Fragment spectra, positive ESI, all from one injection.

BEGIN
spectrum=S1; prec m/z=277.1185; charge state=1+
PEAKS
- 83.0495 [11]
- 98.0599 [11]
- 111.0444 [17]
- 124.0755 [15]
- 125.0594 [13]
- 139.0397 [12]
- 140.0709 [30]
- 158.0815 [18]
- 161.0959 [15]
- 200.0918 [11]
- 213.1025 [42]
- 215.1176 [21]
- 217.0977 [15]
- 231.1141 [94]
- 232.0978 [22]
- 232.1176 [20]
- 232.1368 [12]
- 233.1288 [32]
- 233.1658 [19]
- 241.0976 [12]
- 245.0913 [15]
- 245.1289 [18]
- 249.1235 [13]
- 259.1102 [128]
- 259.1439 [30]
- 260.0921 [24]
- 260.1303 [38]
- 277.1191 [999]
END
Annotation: Ion formula C14H17N2O4+; adduct and structure open. RT 1.9 min.

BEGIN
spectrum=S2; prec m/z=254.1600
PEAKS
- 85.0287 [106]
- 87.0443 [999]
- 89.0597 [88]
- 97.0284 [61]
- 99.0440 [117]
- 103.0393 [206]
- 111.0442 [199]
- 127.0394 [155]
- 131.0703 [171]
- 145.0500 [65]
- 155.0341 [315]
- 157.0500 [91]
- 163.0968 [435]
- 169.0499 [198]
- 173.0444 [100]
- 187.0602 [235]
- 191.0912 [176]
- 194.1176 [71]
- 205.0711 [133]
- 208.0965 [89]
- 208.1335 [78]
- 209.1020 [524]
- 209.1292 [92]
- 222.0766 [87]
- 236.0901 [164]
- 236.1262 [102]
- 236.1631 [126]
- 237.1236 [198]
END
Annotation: Ion formula probably C10H24NO6+. RT 1.9 min.
Annotated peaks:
- 85.0287 C4H5O2+
- 87.0443 C4H7O2+
- 89.0597 C4H9O2+
- 97.0284 C5H5O2+
- 99.0440 C5H7O2+
- 103.0393 C4H7O3+
- 111.0442 C6H7O2+
- 127.0394 C6H7O3+
- 131.0703 C6H11O3+
- 163.0968 C7H15O4+ (loss of C3H9NO2)
- 191.0912 C8H15O5+ (loss of C2H9NO)
- 209.1020 C8H17O6+ (loss of C2H7N)

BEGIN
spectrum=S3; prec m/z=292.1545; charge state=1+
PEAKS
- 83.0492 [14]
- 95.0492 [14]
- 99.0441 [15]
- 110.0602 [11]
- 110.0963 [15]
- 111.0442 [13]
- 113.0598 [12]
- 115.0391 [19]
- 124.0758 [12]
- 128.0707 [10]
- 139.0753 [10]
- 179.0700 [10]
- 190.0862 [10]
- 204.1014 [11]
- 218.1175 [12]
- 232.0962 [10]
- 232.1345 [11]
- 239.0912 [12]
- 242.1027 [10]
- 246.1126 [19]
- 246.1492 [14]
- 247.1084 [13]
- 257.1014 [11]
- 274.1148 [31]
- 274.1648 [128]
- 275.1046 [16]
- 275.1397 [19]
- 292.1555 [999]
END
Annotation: Ion formula probably C16H22NO4+. RT 1.9 min.

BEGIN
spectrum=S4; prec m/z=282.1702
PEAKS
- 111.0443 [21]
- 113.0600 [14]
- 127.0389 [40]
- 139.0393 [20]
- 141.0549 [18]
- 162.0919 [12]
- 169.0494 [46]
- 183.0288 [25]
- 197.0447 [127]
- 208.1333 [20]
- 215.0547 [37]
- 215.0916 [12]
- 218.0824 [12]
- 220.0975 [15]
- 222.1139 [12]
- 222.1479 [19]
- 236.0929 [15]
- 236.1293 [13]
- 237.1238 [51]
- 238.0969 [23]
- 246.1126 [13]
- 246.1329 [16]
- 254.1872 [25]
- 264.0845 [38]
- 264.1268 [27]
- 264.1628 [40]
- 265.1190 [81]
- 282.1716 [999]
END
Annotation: Ion formula C15H24NO4+; adduct and structure open. RT 2.0 min.

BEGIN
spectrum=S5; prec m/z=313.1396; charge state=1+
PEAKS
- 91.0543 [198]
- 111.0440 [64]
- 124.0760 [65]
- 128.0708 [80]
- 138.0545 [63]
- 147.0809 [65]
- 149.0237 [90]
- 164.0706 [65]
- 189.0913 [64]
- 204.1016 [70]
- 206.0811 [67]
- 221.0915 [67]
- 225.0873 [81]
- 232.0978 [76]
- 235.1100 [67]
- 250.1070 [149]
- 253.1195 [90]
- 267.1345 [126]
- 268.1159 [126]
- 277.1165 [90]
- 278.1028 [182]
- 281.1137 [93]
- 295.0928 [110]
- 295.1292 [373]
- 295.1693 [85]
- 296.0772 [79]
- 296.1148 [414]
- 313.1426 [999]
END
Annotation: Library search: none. No confident formula. Precursor loses H2O to 295.1292, CH4O to 281.1137, H2O + NH3 to 278.1028, CH2O2 to 267.1345. By mass alone: 128.0708 C6H10NO2+, 124.0760 C7H10NO+, 111.0440 C6H7O2+, 91.0543 C7H7+. Possible markers: 91.0543 (benzyl or tropylium). RT 2.0 min.

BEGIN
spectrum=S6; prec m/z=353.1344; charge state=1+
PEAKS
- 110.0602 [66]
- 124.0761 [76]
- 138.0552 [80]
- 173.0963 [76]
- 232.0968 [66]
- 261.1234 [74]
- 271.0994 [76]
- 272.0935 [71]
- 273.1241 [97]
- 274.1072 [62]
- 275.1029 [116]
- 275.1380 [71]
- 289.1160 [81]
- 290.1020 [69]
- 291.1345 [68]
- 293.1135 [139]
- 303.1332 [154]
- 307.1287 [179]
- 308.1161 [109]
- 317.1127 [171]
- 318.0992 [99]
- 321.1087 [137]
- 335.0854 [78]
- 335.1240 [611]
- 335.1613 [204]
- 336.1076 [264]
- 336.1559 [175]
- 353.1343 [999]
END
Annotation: Ion formula probably C16H21N2O7+. RT 2.1 min.
Annotated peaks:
- 110.0602 C6H8NO+
- 124.0761 C7H10NO+
- 138.0552 C7H8NO2+
- 173.0963 C12H13O+
- 232.0968 C13H14NO3+
- 261.1234 C14H17N2O3+ (loss of C2H4O4)
- 273.1241 C15H17N2O3+ (loss of CH4O4)
- 274.1072 C15H16NO4+ (loss of CH5NO3)
- 275.1029 C14H15N2O4+ (loss of C2H6O3)
- 289.1160 C12H19NO7+•
- 290.1020 C15H16NO5+ (loss of CH5NO2)
- 291.1345 C15H19N2O4+ (loss of CH2O3)
- 293.1135 C14H17N2O5+ (loss of C2H4O2)
- 307.1287 C15H19N2O5+ (loss of CH2O2)
- 317.1127 C16H17N2O5+ (loss of 2 H2O)
- 321.1087 C15H17N2O6+ (loss of CH4O)
- 335.1240 C16H19N2O6+ (loss of H2O)
- 336.1076 C16H18NO7+ (loss of NH3)
- 353.1343 C16H21N2O7+ precursor

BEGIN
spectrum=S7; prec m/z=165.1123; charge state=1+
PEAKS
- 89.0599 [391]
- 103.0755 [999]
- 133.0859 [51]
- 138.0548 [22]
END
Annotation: [M+H]+ of C7H16O4, probably Triethylene glycol monomethyl ether, COCCOCCOCCO. RT 2.1 min.
Candidates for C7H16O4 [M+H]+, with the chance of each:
- Triethylene glycol monomethyl ether, COCCOCCOCCO, p=0.74
- none of these, p=0.26
Annotated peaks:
- 89.0599 C4H9O2+ (loss of C3H8O2)
- 103.0755 C5H11O2+ from *CCOCCOC
- 133.0859 C6H13O3+ (loss of CH4O)

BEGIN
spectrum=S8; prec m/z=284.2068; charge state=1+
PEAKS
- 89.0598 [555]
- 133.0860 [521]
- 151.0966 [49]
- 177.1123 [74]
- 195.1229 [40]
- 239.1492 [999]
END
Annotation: [M+NH4]+ of C12H26O6; best candidate, uncertain: 3,6,9,12,15-Pentaoxaheptadecan-1-ol, CCOCCOCCOCCOCCOCCO. RT 2.1 min.
Candidates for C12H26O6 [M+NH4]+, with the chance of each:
- 3,6,9,12,15-Pentaoxaheptadecan-1-ol, CCOCCOCCOCCOCCOCCO, p=0.55
- none of these, p=0.45
Annotated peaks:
- 89.0598 C4H9O2+
- 133.0860 C6H13O3+
- 151.0966 C6H15O4+
- 239.1492 C10H23O6+ (loss of C2H7N)

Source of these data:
Source given for the study: Ocean Environmental Samples
MS platform: Q Exactive
Sample: method: Q Exactive LC-MS
Study: 220420 PlumesBlooms EnvMetabOrbi
